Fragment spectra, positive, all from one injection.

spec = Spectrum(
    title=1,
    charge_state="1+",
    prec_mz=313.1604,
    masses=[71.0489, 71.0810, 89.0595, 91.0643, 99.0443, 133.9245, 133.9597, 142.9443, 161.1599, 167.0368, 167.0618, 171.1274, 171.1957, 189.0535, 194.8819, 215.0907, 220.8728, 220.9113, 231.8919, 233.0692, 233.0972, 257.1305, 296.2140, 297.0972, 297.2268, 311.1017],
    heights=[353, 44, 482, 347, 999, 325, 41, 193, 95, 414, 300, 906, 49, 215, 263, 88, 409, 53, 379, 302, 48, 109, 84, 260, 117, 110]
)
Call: No confident match or formula. RT = 722 s

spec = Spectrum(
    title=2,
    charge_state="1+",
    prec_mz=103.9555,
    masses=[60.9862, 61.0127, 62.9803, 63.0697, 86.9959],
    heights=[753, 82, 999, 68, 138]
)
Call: Likely inorganic or metal-containing ion. A better scan would help confirm this. Confidence 0.72. RT = 725 s

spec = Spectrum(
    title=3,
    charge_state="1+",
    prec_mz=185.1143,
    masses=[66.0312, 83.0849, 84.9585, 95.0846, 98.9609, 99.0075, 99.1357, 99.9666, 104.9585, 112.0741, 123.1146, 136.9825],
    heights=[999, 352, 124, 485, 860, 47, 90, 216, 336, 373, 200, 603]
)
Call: Unknown. RT = 725 s

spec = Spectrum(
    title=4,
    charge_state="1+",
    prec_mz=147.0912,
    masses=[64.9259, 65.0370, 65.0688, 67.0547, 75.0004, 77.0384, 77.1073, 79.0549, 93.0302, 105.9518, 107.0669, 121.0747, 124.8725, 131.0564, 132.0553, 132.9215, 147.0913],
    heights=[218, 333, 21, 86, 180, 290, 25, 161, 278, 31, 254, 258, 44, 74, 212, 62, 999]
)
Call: Tentative composition C9H11N2+. RT = 730 s

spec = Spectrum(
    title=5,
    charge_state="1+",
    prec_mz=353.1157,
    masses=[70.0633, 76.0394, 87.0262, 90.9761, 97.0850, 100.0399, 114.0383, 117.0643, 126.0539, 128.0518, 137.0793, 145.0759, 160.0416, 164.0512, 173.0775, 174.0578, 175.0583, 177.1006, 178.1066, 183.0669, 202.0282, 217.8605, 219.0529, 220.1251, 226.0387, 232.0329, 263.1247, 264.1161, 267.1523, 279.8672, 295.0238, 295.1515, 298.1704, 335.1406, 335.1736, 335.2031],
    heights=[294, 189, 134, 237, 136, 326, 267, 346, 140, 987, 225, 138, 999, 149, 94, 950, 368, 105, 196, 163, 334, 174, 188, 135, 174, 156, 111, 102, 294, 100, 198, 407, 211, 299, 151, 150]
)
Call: Ion C16H21N2O5S+, likely [M+H]+ of C16H20N2O5S; structure open. Confidence 0.81. RT = 732 s.
Candidates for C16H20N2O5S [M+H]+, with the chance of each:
- Benzylpenicilloic acid, CC1(C)SC(C(NC(=O)Cc2ccccc2)C(=O)O)NC1C(=O)O: 30%
- CC1(C)SC(C(C=O)NC(=O)COc2ccccc2)NC1C(=O)O: 4%
- CC1(C)SC(C(C=O)NC(=O)C(O)c2ccccc2)NC1C(=O)O (in silico): 3%
- CC1(C)SC(C(C=O)NC(=O)Cc2cccc(O)c2)NC1C(=O)O (in silico): 3%
- other: 60%
Assigned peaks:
- m/z 76.0394 C2H6NO2+
- m/z 87.0262 C4H7S+
- m/z 100.0399 C4H6NO2+
- m/z 126.0539 C6H8NO2+
- m/z 128.0518 C6H10NS+
- m/z 137.0793 C5H13O4+
- m/z 145.0759 C9H9N2+
- m/z 160.0416 C6H10NO2S+ loss of C10H11NO3
- m/z 164.0512 C9H10NS+ loss of C7H11NO5
- m/z 174.0578 C7H12NO2S+ loss of C9H9NO3
- m/z 177.1006 C10H13N2O+ loss of C6H8O4S
- m/z 178.1066 C7H16NO4+ loss of C9H5NOS
- m/z 219.0529 C11H9NO4+•
- m/z 226.0387 C9H10N2O3S+•
- m/z 264.1161 C15H20O2S+•

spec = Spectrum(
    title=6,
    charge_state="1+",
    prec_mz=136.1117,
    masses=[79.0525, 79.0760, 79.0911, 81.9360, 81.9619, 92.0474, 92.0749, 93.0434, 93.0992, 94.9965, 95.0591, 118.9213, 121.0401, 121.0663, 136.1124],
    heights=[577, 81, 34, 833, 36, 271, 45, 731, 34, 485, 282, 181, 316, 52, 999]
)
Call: The ion is C9H14N+. A better scan would help confirm this. Much of the strong signal is not assigned to this ion. RT = 733 s

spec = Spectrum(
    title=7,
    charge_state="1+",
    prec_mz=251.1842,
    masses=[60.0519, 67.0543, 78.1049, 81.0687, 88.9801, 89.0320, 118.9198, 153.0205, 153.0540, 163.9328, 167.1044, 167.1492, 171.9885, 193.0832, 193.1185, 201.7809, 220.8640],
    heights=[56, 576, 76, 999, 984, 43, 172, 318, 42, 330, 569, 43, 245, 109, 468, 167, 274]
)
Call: Unassigned. RT = 733 s

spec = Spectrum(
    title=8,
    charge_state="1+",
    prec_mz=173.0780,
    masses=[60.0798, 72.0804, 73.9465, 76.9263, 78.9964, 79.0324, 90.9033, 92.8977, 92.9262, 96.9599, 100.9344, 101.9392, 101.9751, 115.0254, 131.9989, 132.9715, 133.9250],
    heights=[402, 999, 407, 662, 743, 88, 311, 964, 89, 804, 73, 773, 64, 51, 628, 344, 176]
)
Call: Unknown. RT = 733 s

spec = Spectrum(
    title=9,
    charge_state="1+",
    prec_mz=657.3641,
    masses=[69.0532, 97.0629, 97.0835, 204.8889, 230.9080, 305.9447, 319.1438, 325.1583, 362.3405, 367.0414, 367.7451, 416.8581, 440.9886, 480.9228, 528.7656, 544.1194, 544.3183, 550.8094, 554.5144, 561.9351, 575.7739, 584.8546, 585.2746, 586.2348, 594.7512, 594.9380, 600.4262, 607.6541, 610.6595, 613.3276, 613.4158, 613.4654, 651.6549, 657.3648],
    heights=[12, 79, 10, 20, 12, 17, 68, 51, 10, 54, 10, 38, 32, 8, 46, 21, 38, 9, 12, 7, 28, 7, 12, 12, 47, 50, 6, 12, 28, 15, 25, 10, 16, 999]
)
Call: Tentative composition C28H58NaO15+. Another ion of the same compound would help confirm this. RT = 733 s

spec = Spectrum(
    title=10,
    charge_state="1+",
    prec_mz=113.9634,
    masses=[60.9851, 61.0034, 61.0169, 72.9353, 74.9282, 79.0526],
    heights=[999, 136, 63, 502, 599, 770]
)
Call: Likely inorganic or metal-containing ion. Confidence 0.80. RT = 736 s

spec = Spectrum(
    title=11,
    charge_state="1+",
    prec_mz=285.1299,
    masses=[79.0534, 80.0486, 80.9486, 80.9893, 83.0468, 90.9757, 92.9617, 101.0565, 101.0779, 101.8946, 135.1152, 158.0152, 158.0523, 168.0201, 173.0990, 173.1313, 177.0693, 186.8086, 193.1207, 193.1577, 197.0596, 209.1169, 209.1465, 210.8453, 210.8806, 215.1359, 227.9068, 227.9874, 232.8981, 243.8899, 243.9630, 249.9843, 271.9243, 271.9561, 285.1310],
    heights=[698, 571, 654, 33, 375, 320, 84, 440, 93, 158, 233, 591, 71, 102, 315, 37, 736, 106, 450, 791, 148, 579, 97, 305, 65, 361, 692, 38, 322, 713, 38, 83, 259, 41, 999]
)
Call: No confident match or formula. RT = 736 s

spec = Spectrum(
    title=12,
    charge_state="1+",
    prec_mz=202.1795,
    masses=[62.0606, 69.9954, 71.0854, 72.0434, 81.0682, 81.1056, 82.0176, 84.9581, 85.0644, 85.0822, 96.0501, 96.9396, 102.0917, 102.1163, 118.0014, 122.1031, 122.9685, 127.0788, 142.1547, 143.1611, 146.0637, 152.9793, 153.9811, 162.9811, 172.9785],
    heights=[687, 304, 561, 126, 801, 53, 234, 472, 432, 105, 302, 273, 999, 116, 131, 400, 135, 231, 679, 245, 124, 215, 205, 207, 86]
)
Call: [M+H]+ of C11H23NO2; a weak lead is 4-Hydroxy-1-(2-hydroxyethyl)-2,2,6,6-tetramethylpiperidine, CC1(C)CC(O)CC(C)(C)N1CCO or something close to it. Much of the strong signal is not assigned to this ion. RT = 738 s

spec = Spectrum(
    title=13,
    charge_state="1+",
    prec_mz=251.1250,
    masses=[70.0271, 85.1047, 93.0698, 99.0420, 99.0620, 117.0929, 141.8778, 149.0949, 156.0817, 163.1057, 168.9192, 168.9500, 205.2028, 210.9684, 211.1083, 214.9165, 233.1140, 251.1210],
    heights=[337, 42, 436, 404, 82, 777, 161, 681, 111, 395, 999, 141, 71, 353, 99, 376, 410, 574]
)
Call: Neutral losses: H2O to 233.1140. RT = 738 s

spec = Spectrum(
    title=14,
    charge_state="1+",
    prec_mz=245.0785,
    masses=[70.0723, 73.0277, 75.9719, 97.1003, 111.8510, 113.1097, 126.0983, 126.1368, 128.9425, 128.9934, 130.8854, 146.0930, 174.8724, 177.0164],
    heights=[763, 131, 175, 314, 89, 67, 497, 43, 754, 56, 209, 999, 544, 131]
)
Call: Neutral losses: C5H8 to 177.0164. RT = 739 s

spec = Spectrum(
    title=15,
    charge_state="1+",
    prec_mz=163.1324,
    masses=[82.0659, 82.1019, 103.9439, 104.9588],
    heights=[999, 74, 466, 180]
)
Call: Tentative composition C8H19O3+. Much of the strong signal is not assigned to this ion. RT = 741 s

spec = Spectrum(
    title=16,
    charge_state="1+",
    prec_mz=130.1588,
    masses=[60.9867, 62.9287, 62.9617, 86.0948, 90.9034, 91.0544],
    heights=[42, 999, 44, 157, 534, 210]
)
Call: Tentative composition C8H20N+. Much of the strong signal is not assigned to this ion. RT = 741 s

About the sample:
Source: Homo sapiens
Instrument: 6540 Q-TOF LC/MS
Preparation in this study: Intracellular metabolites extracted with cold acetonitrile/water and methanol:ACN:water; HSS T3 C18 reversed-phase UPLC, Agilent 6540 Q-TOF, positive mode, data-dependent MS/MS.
This injection: treatment: anti-CD3/CD28 antibodies; material: MAIT cells (CD161+ TCR Va7.2+), intracellular extract; time: 16 h
Project: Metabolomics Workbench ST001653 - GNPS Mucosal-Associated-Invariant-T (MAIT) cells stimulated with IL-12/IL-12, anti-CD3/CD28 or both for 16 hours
